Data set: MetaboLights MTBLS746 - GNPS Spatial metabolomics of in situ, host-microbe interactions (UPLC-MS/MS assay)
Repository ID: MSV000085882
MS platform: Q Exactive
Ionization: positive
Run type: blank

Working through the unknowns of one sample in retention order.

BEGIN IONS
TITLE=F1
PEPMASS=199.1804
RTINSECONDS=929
69.071 44 C5H9+
74.097 100 C4H12N+
80.948 85
81.070 18 C6H9+
82.945 40
83.086 23 C6H11+
100.076 37 C5H10NO+
111.117 30 C8H15+
163.148 19
199.180 65 C11H23N2O+ precursor
END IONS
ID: Tentative composition C11H23N2O+. The call may need more than this one scan.

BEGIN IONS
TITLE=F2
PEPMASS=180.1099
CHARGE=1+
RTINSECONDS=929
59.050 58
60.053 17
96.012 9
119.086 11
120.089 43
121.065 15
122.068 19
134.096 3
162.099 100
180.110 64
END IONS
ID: Neutral losses: H2O to 162.099, C2H4O2 to 120.089. Low-mass fragments fit 59.050 C3H7O+. No confident formula. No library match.

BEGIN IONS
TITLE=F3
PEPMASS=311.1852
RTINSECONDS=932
57.071 14 C4H9+
59.050 4
80.948 29
82.945 16
83.086 5 C6H11+
97.102 5 C7H13+
109.101 5 C8H13+
209.117 100 C12H17O3+
237.112 96 C13H17O4+
255.122 5 C13H19O5+
END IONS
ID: Likely formula C17H26O5 ([M+H]+, ion C17H27O5+).

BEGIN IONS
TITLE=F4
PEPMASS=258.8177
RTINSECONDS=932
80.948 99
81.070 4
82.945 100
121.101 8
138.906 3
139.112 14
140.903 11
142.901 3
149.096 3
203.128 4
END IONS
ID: Likely inorganic or metal-containing ion.

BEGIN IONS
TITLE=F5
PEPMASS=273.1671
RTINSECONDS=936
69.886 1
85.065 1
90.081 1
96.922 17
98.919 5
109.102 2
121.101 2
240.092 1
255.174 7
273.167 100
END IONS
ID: Low-mass fragments fit 121.101 C9H13+, 109.102 C8H13+. No confident formula. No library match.

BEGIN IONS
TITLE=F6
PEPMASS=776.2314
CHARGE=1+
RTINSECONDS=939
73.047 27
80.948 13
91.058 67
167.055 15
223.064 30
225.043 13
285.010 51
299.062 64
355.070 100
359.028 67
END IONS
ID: Likely siloxane background ion.

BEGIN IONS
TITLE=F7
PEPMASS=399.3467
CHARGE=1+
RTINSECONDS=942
57.071 54 C4H9+
71.086 91 C5H11+
81.070 7 C6H9+
85.102 73 C6H13+
101.060 61 C5H9O2+
109.101 8 C8H13+
111.044 67 C6H7O2+
129.055 100 C6H9O3+
147.065 41 C6H11O4+
296.295 62
END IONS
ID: Likely formula C24H46O4 ([M+H]+, ion C24H47O4+). Class: Fatty Acyls.
Structure candidates for C24H46O4 [M+H]+, most likely first: bis(7-methyloctyl) hexanedioate, CC(C)CCCCCCOC(=O)CCCCC(=O)OCCCCCCC(C)C (16%); dinonyl hexanedioate, CCCCCCCCCOC(=O)CCCCC(=O)OCCCCCCCCC (3%); none of these (81%)

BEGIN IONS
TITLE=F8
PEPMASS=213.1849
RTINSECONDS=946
69.071 14 C5H9+
81.070 15 C6H9+
83.086 18 C6H11+
88.076 100
95.086 19 C7H11+
97.102 13 C7H13+
135.117 11 C10H15+
149.132 12 C11H17+
195.138 13
213.184 24 C13H25O2+ precursor
END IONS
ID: Likely formula C13H24O2 ([M+H]+, ion C13H25O2+).

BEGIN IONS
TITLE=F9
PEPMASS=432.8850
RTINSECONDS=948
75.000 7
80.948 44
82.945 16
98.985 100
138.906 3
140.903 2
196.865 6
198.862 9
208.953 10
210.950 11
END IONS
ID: Likely inorganic or metal-containing ion.

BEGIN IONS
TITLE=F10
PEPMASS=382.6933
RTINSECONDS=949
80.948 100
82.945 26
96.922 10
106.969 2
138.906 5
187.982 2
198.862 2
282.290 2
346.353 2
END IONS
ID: Likely inorganic or metal-containing ion.

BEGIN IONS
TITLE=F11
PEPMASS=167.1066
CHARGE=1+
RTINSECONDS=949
93.070 40 C7H9+
107.049 46 C7H7O+
107.086 100 C8H11+
109.065 29 C7H9O+
121.101 76 C9H13+
125.096 25 C8H13O+
149.023 100
149.096 61 C10H13O+
149.132 37
167.107 93 C10H15O2+ precursor
END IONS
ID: The ion is C10H15O2+. Possibly formed in the source.

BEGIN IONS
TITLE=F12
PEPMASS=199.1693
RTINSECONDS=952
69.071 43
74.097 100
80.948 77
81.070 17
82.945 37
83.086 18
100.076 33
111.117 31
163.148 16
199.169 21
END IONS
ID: Likely formula C12H22O2 ([M+H]+, ion C12H23O2+).

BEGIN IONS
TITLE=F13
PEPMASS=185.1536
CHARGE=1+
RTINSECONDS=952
69.071 100 C5H9+
81.070 61 C6H9+
93.070 60 C7H9+
95.086 47 C7H11+
97.102 69 C7H13+
107.086 44 C8H11+
121.101 94 C9H13+
139.112 62 C9H15O+
149.132 55 C11H17+
167.107 44
END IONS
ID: Tentatively delta-Undecalactone, CCCCCCC1CCCC(=O)O1 or a related isomer (C11H20O2, [M+H]+).
Structure candidates for C11H20O2 [M+H]+, most likely first: delta-Undecalactone, CCCCCCC1CCCC(=O)O1 (16%); CCCCCCC1(C)CCC(=O)O1 (4%); none of these (80%)

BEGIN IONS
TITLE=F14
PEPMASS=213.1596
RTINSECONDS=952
69.071 16 C5H9+
81.070 14 C6H9+
83.086 15 C6H11+
85.065 12 C5H9O+
88.076 100 C4H10NO+
95.086 18 C7H11+
97.102 14 C7H13+
121.101 16 C9H13+
177.164 13
213.160 59 C11H21N2O2+ precursor
END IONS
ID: Likely formula C11H20N2O2 ([M+H]+, ion C11H21N2O2+).

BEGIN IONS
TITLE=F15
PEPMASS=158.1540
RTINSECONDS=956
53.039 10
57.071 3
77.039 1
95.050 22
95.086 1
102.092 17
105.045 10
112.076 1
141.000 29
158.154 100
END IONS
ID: Likely formula C9H19NO ([M+H]+, ion C9H20NO+).

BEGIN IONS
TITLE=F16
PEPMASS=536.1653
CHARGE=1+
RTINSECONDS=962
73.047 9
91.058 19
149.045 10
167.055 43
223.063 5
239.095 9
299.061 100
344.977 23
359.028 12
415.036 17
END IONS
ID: Likely siloxane background ion.

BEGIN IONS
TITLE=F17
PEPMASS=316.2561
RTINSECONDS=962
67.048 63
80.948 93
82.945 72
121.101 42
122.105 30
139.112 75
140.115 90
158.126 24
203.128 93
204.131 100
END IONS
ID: The ion is C18H35O4+. What was isolated is the M+1 isotope of that ion.

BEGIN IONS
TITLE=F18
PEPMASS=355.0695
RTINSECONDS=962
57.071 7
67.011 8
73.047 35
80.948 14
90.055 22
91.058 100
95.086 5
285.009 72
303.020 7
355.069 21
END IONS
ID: Likely siloxane background ion.

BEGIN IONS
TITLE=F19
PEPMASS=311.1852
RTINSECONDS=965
57.071 14 C4H9+
69.070 5 C5H9+
80.948 26
81.070 5 C6H9+
82.945 15
83.086 9 C6H11+
95.086 4 C7H11+
209.117 100 C12H17O3+
237.112 83 C13H17O4+
255.122 9 C13H19O5+
END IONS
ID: Tentative composition C17H27O5+. The call may need more than this one scan.

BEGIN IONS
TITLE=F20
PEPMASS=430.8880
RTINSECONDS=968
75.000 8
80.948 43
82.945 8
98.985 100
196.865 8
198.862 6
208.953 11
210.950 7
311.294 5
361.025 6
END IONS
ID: Likely inorganic or metal-containing ion.

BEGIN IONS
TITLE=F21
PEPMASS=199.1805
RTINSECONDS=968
69.071 44 C5H9+
74.097 100 C4H12N+
80.948 85
82.945 47
83.086 23 C6H11+
100.076 33 C5H10NO+
107.086 15 C8H11+
111.117 33 C8H15+
163.148 15
199.180 53 C11H23N2O+ precursor
END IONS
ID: Tentative composition C11H23N2O+. The call may need more than this one scan.
Structure candidates for C11H22N2O [M+H]+, most likely first: 3-cyclohexyl-1,1-diethylurea, CCN(CC)C(=O)NC1CCCCC1 (10%); none of these (90%)

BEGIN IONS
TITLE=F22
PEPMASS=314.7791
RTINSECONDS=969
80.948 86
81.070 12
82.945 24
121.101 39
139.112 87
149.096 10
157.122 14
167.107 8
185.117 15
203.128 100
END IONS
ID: Low-mass fragments fit 81.070 C6H9+. No confident formula. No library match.

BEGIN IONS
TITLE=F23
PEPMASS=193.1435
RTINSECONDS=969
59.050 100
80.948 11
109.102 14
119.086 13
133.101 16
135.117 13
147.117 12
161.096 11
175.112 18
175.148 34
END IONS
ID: Tentative composition C9H21O4+.

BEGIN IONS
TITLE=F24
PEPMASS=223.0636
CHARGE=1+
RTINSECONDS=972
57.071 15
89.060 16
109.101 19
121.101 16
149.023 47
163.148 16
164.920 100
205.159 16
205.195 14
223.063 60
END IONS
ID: Low-mass fragments fit 89.060 C4H9O2+, 57.071 C4H9+. Possible markers: 89.060 (polyethylene glycol unit). No confident formula. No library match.

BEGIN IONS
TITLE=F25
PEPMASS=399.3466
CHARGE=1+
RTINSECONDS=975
57.071 36 C4H9+
67.903 13
71.086 86 C5H11+
85.102 69 C6H13+
101.060 64 C5H9O2+
109.102 12 C8H13+
111.044 69 C6H7O2+
129.055 100 C6H9O3+
147.065 38 C6H11O4+
296.294 58
END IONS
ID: Likely formula C24H46O4 ([M+H]+, ion C24H47O4+). Class: Fatty Acyls.
Structure candidates for C24H46O4 [M+H]+, most likely first: bis(7-methyloctyl) hexanedioate, CC(C)CCCCCCOC(=O)CCCCC(=O)OCCCCCCC(C)C (16%); dinonyl hexanedioate, CCCCCCCCCOC(=O)CCCCC(=O)OCCCCCCCCC (3%); none of these (81%)

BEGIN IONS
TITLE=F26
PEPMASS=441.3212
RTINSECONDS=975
57.071 55 C4H9+
71.086 43 C5H11+
81.070 26 C6H9+
83.086 25 C6H11+
85.102 26 C6H13+
95.086 35 C7H11+
101.060 74 C5H9O2+
109.101 26 C8H13+
111.044 100 C6H7O2+
129.055 72 C6H9O3+
END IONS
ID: Tentative composition C25H45O6+.

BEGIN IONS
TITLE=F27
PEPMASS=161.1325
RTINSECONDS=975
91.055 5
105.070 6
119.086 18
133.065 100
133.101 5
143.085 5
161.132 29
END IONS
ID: The ion is C12H17+.

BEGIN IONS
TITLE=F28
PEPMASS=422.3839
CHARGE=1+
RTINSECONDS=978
57.071 8 C4H9+
66.986 49
71.086 18 C5H11+
80.948 20
85.102 10 C6H13+
89.060 100
96.890 10
133.086 32
177.217 5
195.123 11 C8H19O5+
END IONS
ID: Tentative composition C23H52NO5+. The call may need more than this one scan.
Structure candidates for C23H48O5 [M+NH4]+, most likely first: 2-[2-[2-(2-pentadecoxyethoxy)ethoxy]ethoxy]ethanol, CCCCCCCCCCCCCCCOCCOCCOCCOCCO (26%); none of these (74%)

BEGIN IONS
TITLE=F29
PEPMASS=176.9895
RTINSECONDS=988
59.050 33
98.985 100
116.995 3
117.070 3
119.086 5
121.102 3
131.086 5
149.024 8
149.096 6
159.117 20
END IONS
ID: No confident formula. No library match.

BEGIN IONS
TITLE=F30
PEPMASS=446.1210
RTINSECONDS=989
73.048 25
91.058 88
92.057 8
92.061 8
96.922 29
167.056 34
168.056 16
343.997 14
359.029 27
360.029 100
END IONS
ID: Likely siloxane background ion.
